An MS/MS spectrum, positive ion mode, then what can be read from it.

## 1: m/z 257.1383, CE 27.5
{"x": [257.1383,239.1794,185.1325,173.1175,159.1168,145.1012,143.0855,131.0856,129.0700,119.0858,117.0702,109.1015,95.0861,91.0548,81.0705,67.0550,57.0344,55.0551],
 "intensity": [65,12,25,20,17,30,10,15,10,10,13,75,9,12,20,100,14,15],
 "ann": ["C13H21O5+ precursor","","","C9H17O3+ (C4H4O2 lost)","C12H15+ (CH6O5 lost)","C11H13+","C11H11+","C10H11+","C10H9+","C9H11+","C9H9+","C8H13+","C7H11+","C7H7+","C6H9+","C5H7+","C3H5O+","C4H7+"]}
Tentative composition C13H21O5+. Confidence 0.87.
Ranked candidates for C13H20O5 [M+H]+: CC(=O)OC1OC2(CC(C)C2)C(C)C1OC(C)=O, p=10%; not listed, p=90%

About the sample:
Study organism: Boehmeria nivea
Mass spectrometer: Q Exactive
Study: Reference metabolome of Boehmeria nivea, several tissues, redundant spectra removed
